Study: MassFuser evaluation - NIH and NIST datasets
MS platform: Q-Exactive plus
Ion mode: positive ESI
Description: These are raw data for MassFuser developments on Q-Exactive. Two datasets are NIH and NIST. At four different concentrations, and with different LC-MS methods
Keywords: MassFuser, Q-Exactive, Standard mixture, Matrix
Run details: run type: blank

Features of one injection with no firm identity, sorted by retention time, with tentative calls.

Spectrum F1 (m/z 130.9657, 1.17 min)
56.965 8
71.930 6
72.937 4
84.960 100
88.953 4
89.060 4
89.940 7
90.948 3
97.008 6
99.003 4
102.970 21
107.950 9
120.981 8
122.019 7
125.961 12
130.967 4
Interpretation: Likely inorganic or metal-containing ion.

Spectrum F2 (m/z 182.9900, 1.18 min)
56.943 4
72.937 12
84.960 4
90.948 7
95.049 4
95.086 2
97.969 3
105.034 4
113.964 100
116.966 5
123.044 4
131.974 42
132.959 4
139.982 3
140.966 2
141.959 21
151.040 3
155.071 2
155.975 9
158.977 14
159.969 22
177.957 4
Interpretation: Likely inorganic or metal-containing ion.

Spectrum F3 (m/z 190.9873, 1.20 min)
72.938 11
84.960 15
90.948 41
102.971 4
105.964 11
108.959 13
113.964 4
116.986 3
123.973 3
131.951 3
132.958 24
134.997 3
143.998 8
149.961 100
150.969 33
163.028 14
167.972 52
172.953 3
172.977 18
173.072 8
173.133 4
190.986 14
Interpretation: Likely inorganic or metal-containing ion.

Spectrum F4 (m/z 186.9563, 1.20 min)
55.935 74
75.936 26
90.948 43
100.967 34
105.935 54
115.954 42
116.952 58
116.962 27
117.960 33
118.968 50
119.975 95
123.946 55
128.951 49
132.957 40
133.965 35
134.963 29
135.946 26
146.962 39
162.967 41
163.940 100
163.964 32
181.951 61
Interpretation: Likely inorganic or metal-containing ion.

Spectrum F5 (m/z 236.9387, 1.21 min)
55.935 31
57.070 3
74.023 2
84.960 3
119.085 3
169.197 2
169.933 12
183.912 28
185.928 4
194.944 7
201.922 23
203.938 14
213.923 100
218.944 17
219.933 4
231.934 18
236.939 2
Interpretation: Likely inorganic or metal-containing ion.

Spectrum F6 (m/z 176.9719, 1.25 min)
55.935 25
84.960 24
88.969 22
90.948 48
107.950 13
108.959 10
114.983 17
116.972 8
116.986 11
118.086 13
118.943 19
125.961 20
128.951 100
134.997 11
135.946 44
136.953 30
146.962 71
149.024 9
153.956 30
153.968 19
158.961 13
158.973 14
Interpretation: Likely inorganic or metal-containing ion.

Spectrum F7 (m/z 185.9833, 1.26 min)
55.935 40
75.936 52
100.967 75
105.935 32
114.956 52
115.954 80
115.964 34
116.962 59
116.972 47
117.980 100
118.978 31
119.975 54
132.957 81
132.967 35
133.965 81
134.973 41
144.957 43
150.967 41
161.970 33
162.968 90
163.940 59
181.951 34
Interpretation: Likely inorganic or metal-containing ion.

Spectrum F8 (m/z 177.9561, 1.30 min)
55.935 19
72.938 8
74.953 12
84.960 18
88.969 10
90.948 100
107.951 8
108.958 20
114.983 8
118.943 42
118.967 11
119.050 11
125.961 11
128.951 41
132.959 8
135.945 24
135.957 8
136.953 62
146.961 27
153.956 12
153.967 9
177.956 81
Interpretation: Likely inorganic or metal-containing ion.

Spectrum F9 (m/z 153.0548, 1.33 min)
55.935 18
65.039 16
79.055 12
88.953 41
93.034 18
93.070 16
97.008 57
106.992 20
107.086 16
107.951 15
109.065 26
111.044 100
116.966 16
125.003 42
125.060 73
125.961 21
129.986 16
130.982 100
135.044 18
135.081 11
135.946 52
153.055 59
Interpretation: Ion formula C8H9O3+; adduct and structure open.

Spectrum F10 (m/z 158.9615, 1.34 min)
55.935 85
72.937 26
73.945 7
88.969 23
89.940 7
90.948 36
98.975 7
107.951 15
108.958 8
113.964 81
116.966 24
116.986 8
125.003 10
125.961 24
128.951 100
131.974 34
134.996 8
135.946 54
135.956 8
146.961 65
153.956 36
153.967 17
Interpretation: Likely inorganic or metal-containing ion.

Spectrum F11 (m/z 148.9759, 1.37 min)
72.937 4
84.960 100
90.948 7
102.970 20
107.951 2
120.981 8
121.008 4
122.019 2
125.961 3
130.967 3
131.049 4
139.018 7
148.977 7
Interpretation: Likely inorganic or metal-containing ion.

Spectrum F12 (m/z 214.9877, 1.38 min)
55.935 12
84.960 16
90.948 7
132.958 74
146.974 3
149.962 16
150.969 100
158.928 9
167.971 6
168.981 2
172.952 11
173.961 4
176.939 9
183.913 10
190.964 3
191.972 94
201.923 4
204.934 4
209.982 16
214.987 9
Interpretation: Likely inorganic or metal-containing ion.

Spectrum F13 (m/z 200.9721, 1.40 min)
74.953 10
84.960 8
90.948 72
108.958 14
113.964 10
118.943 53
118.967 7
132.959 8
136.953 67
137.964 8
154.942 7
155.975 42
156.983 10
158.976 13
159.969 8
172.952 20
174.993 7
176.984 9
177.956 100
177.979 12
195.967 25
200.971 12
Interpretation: Likely inorganic or metal-containing ion.

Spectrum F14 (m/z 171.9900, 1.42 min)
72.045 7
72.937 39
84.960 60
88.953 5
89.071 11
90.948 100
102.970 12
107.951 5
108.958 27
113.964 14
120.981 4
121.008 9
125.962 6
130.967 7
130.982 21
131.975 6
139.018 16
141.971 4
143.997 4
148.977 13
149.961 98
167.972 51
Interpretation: Formula: undetermined. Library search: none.

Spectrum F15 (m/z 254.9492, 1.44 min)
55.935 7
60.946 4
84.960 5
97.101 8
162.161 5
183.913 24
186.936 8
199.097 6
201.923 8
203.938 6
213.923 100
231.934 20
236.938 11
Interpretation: Likely inorganic or metal-containing ion.

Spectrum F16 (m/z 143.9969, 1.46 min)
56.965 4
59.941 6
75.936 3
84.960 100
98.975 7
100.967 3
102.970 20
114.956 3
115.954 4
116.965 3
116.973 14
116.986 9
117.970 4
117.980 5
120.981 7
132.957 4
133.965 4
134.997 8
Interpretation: Likely inorganic or metal-containing ion.

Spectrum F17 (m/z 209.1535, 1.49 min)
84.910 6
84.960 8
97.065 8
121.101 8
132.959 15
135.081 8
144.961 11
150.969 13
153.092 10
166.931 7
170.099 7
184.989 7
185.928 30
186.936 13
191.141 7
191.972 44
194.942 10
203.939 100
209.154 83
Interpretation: Likely formula C13H20O2 ([M+H]+, ion C13H21O2+). Some main peaks are unassigned, so the spectrum may be mixed.

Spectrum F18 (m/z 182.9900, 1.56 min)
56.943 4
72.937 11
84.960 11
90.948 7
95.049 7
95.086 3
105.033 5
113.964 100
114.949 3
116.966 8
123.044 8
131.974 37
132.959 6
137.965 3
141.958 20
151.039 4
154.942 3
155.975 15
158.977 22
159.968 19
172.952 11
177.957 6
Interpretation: Likely inorganic or metal-containing ion.

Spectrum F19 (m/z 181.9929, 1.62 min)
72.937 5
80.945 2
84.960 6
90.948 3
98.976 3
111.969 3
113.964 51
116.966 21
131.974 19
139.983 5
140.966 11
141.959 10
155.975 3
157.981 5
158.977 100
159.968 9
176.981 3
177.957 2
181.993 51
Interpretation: Likely inorganic or metal-containing ion.

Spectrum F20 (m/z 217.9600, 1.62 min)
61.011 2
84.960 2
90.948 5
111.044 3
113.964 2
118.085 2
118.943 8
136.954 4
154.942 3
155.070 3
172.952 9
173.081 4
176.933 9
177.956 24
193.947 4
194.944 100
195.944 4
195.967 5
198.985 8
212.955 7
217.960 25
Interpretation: Likely inorganic or metal-containing ion.

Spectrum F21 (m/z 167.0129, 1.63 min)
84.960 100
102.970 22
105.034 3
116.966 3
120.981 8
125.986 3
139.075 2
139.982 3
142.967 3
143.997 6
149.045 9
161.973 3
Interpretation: Likely inorganic or metal-containing ion.

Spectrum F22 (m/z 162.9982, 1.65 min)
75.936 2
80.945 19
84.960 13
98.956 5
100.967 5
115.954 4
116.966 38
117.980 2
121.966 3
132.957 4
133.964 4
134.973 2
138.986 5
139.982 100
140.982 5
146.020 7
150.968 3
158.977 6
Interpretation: Likely inorganic or metal-containing ion.
